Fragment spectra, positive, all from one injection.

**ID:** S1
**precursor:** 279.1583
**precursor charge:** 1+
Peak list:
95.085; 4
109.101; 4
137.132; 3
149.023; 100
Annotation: [M+H]+ of C16H22O4; a weak lead is Dibutyl phthalate, CCCCOC(=O)c1ccccc1C(=O)OCCCC or something close to it. Likely class: Benzene and substituted derivatives. RT 6.9 min.
Chance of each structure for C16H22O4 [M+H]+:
  Dibutyl phthalate, CCCCOC(=O)c1ccccc1C(=O)OCCCC (0.52)
  Diisobutyl phthalate, CC(C)COC(=O)c1ccccc1C(=O)OCC(C)C (0.07)
  MEHP, CCCCC(CC)COC(=O)c1ccccc1C(=O)O (0.05)
  none of these (0.36)
Assigned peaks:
  149.023: C8H5O3+

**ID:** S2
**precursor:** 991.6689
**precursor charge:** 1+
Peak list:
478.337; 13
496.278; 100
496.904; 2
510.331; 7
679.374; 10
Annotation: Best ion formula, uncertain: C48H101N2O14P2+. A better scan would help confirm this. RT 7.2 min.
Assigned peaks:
  478.337: C24H48NO8+
  496.278: C19H48NO9P2+

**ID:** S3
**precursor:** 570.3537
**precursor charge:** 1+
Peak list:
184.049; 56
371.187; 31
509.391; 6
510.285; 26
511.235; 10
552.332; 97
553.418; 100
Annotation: Best ion formula, uncertain: C30H53NO7P+. A better scan would help confirm this. Much of the strong signal is not assigned to this ion. RT 7.1 min.

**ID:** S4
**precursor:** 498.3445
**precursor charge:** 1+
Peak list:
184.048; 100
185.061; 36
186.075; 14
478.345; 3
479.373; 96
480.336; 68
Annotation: Best ion formula, uncertain: C24H51NO7P+. The selected precursor is its M+2 isotope peak. RT 7.2 min.

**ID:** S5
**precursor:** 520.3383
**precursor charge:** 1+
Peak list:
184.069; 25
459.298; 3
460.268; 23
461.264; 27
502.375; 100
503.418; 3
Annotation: Best ion formula, uncertain: C26H51NO7P+. A better scan would help confirm this. Much of the strong signal is not assigned to this ion. RT 7.1 min.

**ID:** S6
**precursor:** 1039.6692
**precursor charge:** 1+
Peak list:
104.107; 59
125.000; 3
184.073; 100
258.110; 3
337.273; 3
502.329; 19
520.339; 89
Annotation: Best ion formula, uncertain: C52H101N2O14P2+. Likely class: Glycerophospholipids. RT 6.9 min.
Assigned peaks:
  104.107: C5H14NO+
  184.073: C5H15NO4P+

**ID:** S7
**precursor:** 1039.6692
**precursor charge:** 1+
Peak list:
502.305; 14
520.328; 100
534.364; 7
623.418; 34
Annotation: Best ion formula, uncertain: C52H101N2O14P2+. A better scan would help confirm this. Much of the strong signal is not assigned to this ion. RT 6.9 min.

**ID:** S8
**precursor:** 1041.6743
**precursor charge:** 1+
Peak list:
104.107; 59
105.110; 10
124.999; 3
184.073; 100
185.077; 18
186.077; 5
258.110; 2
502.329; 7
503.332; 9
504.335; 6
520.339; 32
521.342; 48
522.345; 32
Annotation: Best ion formula, uncertain: C52H101N2O14P2+. The selected precursor is its M+2 isotope peak. RT 6.8 min.

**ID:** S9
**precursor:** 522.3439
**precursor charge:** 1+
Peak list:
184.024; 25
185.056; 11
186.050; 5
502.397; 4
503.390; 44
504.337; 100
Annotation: Best ion formula, uncertain: C26H51NO7P+. The selected precursor is its M+2 isotope peak. RT 6.9 min.

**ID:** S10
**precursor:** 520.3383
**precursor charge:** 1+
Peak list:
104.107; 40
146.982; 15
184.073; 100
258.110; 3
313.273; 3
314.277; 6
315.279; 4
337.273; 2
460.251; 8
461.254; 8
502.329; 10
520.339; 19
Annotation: Tentatively the lipid LPC 18:2 (C26H50NO7P, [M+H]+). RT 7.1 min.
Assigned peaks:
  104.107: C5H14NO+
  184.073: C5H15NO4P+
  502.329: C26H49NO6P+ (H2O lost)
  520.339: C26H51NO7P+ (precursor)

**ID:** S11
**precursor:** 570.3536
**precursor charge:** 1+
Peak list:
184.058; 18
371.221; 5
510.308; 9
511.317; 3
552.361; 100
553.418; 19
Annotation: Composition C30H53NO7P+; not identified further. A better scan would help confirm this. Much of the strong signal is not assigned to this ion. RT 7.3 min.

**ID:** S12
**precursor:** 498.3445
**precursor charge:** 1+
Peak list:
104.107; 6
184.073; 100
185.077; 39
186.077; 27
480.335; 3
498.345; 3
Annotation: Best ion formula, uncertain: C24H51NO7P+. The selected precursor is its M+2 isotope peak. RT 7.2 min.

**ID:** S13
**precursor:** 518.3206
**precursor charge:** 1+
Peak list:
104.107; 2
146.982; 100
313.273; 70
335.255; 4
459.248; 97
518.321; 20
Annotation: Tentatively the lipid LPC 16:0 (C24H50NO7P, [M+Na]+). RT 7.2 min.
Assigned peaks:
  146.982: C2H5NaO4P+
  313.273: C19H37O3+
  459.248: C21H41NaO7P+ (C3H9N lost)
  518.321: C24H50NNaO7P+ (precursor)

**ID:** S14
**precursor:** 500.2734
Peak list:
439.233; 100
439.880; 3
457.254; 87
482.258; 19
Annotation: Composition C23H44NNaO7P+; not identified further. A better scan would help confirm this. RT 7.0 min.

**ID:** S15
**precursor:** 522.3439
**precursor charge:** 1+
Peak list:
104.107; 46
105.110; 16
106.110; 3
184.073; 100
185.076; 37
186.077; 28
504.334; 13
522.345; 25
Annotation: Tentatively the lipid LPC 18:2 (C26H50NO7P, [M+H]+). The selected precursor is its M+2 isotope peak. RT 6.9 min.

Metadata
Source: Homo sapiens
Mass spectrometer: LTQ Velos ETD
Clinical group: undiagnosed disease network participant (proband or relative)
Material: blood plasma
Method: LC-MS/MS lipidomics positive mode
Dataset: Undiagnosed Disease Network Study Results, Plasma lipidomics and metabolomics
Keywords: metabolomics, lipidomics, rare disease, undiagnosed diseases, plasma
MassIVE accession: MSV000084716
